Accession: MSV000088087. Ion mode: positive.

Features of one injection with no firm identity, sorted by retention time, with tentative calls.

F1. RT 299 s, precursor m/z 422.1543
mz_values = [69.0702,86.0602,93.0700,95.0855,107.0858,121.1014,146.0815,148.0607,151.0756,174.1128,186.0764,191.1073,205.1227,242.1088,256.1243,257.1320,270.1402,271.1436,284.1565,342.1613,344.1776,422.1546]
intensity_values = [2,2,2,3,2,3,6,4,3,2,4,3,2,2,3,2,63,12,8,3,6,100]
assignment = ["","","","C7H11+","","C9H13+","C6H12NO3+","C5H10NO4+","C9H11O2+","","C8H12NO4+","","","","C15H15FN3+ (C5H10O4S lost)","","C16H17FN3+ (C4H8O4S lost)","","C17H19FN3+ (C3H6O4S lost)","C19H21FN3O2+ (CH4O2S lost)","C19H23FN3O2+ (CH2O2S lost)","precursor"]
What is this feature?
[M+H]+ of C20H24FN3O4S; a weak lead is CC(C)c1nc(N(C)S(C)(=O)=O)nc(-c2ccc(F)cc2)c1C=CC1OCCO1 or something close to it. Confidence 0.52.

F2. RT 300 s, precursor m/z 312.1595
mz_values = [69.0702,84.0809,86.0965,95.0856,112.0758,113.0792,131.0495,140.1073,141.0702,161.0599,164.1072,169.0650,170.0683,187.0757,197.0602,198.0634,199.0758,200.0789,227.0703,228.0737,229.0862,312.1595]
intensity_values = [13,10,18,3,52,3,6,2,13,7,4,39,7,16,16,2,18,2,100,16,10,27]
assignment = ["C5H9+","C5H10N+ tetrahydropyridinium (piperidine type)","C5H12N+ from *N1CCCCC1","","C6H10NO+ from *C(=O)N1CCCCC1","","C9H7O+ (C10H15NO2 lost)","","C11H9+ (C8H13NO3 lost)","C10H9O2+ (C9H13NO lost)","C10H14NO+ from *C=CC=CC(=O)N1CCCCC1","C12H9O+ (C7H13NO2 lost)","","C12H11O2+ (C7H11NO lost)","C13H9O2+ (C6H13NO lost)","","C13H11O2+ from *C=CC=CC=Cc1ccc2c(c1)OCO2","","C14H11O3+ from *C(=O)C=CC=CC=Cc1ccc2c(c1)OCO2","","C14H13O3+ from *C(=O)C=CC=CC=Cc1ccc2c(c1)OCO2","precursor"]
What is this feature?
[M+H]+ of C19H21NO3, probably Piperettine, O=C(C=CC=CC=Cc1ccc2c(c1)OCO2)N1CCCCC1. Likely class: Benzodioxoles. Confidence 0.72.
Chance of each structure for C19H21NO3 [M+H]+: Piperettine, O=C(C=CC=CC=Cc1ccc2c(c1)OCO2)N1CCCCC1: 72% | not listed: 28%

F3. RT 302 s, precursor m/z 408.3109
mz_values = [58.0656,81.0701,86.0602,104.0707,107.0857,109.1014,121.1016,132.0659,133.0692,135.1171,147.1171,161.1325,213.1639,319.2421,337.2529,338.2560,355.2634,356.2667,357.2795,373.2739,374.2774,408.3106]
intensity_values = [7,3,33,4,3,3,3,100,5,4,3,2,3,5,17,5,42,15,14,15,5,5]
assignment = ["","","","","","","","","","","","","","C24H31+ (H11NO4 lost)","C24H33O+ (H9NO3 lost)","","C24H35O2+ (2 H2O + NH3 lost)","","","C24H37O3+ (H2O + NH3 lost)","","precursor"]
What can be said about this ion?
Composition C24H42NO4+; not identified further. Likely class: Steroids and steroid derivatives. This scan alone may not settle the call. Confidence 0.98.

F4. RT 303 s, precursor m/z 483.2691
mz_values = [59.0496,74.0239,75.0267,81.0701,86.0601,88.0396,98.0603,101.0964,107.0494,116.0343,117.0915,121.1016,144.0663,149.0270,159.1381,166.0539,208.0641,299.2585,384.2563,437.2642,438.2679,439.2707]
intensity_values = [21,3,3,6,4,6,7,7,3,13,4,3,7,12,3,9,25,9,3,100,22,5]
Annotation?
Neutral losses: CH2O2 to 437.2642. Small ions: 116.0343 C4H6NO3+, 101.0964 C6H13O+, 98.0603 C5H8NO+, 88.0396 C3H6NO2+, 81.0701 C6H9+, 59.0496 C3H7O+.

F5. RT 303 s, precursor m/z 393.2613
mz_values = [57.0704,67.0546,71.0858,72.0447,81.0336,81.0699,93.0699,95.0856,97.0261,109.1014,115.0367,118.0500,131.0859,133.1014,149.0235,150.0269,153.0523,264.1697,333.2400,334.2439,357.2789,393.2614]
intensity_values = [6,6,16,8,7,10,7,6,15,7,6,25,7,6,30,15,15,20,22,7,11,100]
assignment = ["C4H9+","C5H7+","C5H11+","","C5H5O+","C6H9+","C7H9+","C7H11+","C3H6NaO2+","C8H13+","C3H8NaO3+","","C10H11+","C10H13+","","","C6H10NaO3+","","C19H34NaO3+ (C2H4O2 lost)","","","precursor"]
What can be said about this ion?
Composition C21H38NaO5+; not identified further. This ion alone may not settle the call. Confidence 0.98.

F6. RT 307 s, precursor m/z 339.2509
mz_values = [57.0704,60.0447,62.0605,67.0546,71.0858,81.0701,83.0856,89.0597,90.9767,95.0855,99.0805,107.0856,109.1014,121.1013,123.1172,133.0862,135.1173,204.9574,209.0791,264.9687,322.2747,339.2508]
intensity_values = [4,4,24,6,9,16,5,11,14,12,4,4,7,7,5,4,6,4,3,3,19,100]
assignment = ["C4H9+","","","C5H7+","C5H11+","C6H9+","C6H11+","","","C7H11+","C6H11O+","C8H11+","C8H13+","C9H13+","C9H15+","","C10H15+","","","","","precursor"]
Which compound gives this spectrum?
Composition C18H36NaO4+; not identified further. Confidence 0.91.

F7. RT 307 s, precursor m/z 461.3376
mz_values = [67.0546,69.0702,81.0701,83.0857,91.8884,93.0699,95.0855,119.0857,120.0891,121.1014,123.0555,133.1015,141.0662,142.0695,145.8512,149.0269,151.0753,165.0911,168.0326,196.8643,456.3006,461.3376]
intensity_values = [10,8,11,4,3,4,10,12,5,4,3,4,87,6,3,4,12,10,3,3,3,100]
assignment = ["C5H7+","C5H9+","C6H9+","C6H11+","","C7H9+","C7H11+","C9H11+","","C9H13+","","C10H13+","C6H9N2O2+","","","","C9H11O2+","C10H13O2+","","","","precursor"]
What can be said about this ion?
Tentative composition C27H45N2O4+. Confidence 0.51.

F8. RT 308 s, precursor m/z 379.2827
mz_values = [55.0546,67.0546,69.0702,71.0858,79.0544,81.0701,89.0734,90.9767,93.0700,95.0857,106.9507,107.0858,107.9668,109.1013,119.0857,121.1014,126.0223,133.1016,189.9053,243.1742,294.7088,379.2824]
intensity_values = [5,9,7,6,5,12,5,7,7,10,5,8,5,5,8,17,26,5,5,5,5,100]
assignment = ["C4H7+","C5H7+","C5H9+","C5H11+","C6H7+","C6H9+","","","C7H9+","C7H11+","","C8H11+","","C8H13+","C9H11+","C9H13+","","C10H13+","","","","precursor"]
What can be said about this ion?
Tentative composition C21H40NaO4+. This ion alone may not settle the call. Confidence 0.51.

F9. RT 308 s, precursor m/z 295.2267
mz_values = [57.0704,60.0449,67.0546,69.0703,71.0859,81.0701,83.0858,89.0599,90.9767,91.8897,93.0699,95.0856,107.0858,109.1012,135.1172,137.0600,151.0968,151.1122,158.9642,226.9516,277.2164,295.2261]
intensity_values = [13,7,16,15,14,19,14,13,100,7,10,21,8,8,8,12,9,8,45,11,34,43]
assignment = ["C4H9+","","C5H7+","C5H9+","C5H11+","C6H9+","C6H11+","","","","C7H9+","C7H11+","C8H11+ (C10H20O3 lost)","C8H13+ (C10H18O3 lost)","C10H15+ (C8H16O3 lost)","C8H9O2+ (C10H22O lost)","","C10H15O+ (C8H16O2 lost)","","","C18H29O2+ (H2O lost)","precursor"]
Which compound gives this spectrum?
C18H31O3+; most likely C18H30O3 as [M+H]+. No structure assigned. Confidence 0.76.

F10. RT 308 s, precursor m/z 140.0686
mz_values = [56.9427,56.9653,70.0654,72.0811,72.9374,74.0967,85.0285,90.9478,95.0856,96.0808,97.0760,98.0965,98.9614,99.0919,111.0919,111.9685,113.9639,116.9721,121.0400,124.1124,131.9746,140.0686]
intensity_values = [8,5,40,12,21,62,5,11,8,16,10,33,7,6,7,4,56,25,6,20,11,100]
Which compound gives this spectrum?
Small ions: 72.0811 C4H10N+, 70.0654 C4H8N+. Often a marker: 70.0654 (proline immonium); isomers are possible.

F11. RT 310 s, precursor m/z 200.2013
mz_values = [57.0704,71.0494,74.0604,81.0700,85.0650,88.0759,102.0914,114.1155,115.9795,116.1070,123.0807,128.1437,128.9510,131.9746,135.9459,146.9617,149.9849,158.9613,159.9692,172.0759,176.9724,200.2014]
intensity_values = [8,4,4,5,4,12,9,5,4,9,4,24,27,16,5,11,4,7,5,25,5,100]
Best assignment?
Tentative composition C12H26NO+.

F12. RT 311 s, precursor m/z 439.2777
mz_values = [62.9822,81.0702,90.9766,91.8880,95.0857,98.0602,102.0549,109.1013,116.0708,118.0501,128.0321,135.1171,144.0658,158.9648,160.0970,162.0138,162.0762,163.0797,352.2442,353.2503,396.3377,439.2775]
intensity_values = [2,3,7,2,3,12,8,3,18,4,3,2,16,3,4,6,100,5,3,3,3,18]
assignment = ["","","","","","C5H8NO+","C4H8NO2+","","C5H10NO2+","","","","C6H10NO3+","","","","C6H12NO4+","","","","","precursor"]
Which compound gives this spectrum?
C21H40N2NaO6+; most likely C21H40N2O6 as [M+Na]+. No structure assigned. This scan alone may not settle the call. Confidence 0.91.

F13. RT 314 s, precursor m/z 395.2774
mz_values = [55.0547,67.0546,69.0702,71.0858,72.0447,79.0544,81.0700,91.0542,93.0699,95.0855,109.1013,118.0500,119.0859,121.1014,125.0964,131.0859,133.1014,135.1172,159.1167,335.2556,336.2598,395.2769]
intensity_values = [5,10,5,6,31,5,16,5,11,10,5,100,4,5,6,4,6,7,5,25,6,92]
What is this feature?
Composition C21H40NaO5+; not identified further. This ion alone may not settle the call.

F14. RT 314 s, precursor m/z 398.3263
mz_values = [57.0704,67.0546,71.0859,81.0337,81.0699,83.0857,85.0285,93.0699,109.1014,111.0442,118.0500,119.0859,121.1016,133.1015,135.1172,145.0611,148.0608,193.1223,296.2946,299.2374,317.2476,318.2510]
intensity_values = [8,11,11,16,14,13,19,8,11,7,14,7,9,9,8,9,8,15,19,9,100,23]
assignment = ["C4H9+","C5H7+","C5H11+","C5H5O+","C6H9+","C6H11+","C4H5O2+","C7H9+","C8H13+","C6H7O2+","","C9H11+","C9H13+","C10H13+","C10H15+","","","C12H17O2+","C19H38NO+ (C4H6O3 lost)","C21H31O+ (C2H13NO3 lost)","C21H33O2+ (C2H11NO2 lost)",""]
What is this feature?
Tentative composition C23H44NO4+. Confidence 0.64.

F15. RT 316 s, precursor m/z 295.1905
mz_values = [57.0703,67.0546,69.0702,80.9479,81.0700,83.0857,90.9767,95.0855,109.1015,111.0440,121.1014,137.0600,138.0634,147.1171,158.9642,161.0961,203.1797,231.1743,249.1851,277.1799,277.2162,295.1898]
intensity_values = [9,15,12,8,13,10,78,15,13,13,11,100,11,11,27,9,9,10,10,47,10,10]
assignment = ["C4H9+","C5H7+","C5H9+","","C6H9+","C6H11+","","C7H11+","C8H13+ (C9H14O4 lost)","C6H7O2+ (C11H20O2 lost)","C9H13+ (C8H14O4 lost)","C8H9O2+ (C9H18O2 lost)","","C11H15+ (C6H12O4 lost)","","C11H13O+ (C6H14O3 lost)","C15H23+ (C2H4O4 lost)","C16H23O+ (CH2O2 + H2O lost)","C16H25O2+ (CH2O2 lost)","C17H25O3+ (H2O lost)","","precursor"]
Annotation?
[M+H]+ of C17H26O4; a weak lead is 6-Gingerol, CCCCCC(O)CC(=O)CCc1ccc(O)c(OC)c1 or something close to it. Confidence 0.64.
Chance of each structure for C17H26O4 [M+H]+: 6-Gingerol, CCCCCC(O)CC(=O)CCc1ccc(O)c(OC)c1: 28% | Nordihydrocapsiate, COc1cc(COC(=O)CCCCCC(C)C)ccc1O: 4% | not listed: 68%

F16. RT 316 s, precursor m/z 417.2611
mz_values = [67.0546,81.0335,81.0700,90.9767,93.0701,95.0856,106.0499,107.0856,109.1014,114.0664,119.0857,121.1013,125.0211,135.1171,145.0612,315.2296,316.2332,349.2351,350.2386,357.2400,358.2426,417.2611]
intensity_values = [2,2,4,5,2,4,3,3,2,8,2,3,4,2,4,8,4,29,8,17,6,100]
assignment = ["C5H7+","C5H5O+","C6H9+","","C7H9+","C7H11+","","C8H11+","C8H13+","","C9H11+","C9H13+","C4H6NaO3+","C10H15+","","C19H32NaO2+ (C4H6O3 lost)","","C19H34NaO4+ (C4H4O lost)","","C21H34NaO3+ (C2H4O2 lost)","","precursor"]
What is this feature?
C23H38NaO5+; most likely C23H38O5 as [M+Na]+. No structure assigned. Confidence 0.82.

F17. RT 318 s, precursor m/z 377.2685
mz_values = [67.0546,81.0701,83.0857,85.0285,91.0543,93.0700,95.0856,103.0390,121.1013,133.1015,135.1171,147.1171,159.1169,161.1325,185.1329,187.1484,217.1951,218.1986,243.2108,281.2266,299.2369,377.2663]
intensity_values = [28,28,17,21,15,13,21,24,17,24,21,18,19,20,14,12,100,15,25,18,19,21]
assignment = ["C5H7+","C6H9+","C6H11+","C4H5O2+","C7H7+","C7H9+","C7H11+","C4H7O3+","C9H13+","C10H13+","C10H15+","C11H15+","C12H15+","C12H17+","C14H17+ (C7H21NaO4 lost)","C14H19+ (C7H19NaO4 lost)","C16H25+ (C5H13NaO4 lost)","","C18H27+ (C3H11NaO4 lost)","C21H29+ (H9NaO4 lost)","C21H31O+ (H7NaO3 lost)","precursor"]
Best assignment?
Tentative composition C21H38NaO4+. Confidence 0.64.

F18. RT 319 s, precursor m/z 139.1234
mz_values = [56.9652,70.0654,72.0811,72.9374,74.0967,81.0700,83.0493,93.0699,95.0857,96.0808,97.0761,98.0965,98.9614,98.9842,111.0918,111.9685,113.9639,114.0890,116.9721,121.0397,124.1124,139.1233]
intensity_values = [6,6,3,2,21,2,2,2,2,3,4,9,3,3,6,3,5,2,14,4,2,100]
assignment = ["","C4H8N+ (C4H7N lost)","C4H10N+ (C4H5N lost)","","C4H12N+ (C4H3N lost)","C6H9+ (C2H6N2 lost)","","C7H9+ (CH6N2 lost)","C7H11+ (CH4N2 lost)","C6H10N+ (C2H5N lost)","C5H9N2+ (C3H6 lost)","C6H12N+ (C2H3N lost)","","","C6H11N2+ (C2H4 lost)","","","","","","","precursor"]
What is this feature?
Tentative composition C8H15N2+. This spectrum alone may not be enough to confirm it. Confidence 0.73.

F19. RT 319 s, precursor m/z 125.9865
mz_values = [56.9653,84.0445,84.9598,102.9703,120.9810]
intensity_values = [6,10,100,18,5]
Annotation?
Likely calcium adduct ion: CaC3H4NO2+. Confidence 0.65.

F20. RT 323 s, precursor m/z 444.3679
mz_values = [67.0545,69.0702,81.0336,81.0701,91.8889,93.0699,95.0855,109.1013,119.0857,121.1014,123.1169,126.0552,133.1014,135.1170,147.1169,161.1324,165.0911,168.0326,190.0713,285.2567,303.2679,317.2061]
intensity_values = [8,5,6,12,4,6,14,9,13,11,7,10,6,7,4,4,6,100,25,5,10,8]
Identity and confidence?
Tentative composition C25H50NO5+. This spectrum alone may not be enough to confirm it. Much of the strong signal is not assigned to this ion.

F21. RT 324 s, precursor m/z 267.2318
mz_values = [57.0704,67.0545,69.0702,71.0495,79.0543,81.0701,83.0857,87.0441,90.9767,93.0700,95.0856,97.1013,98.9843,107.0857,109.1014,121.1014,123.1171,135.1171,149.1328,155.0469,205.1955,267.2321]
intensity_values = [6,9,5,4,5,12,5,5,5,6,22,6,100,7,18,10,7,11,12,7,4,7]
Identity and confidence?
C17H31O2+; most likely C17H30O2 as [M+H]+. No structure assigned. Much of the strong signal is not assigned to this ion.

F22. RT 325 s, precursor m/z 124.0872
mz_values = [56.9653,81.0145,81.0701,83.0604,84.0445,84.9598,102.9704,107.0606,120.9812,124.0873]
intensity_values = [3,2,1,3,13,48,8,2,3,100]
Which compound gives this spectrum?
Tentative composition C6H10N3+. This spectrum alone may not be enough to confirm it.
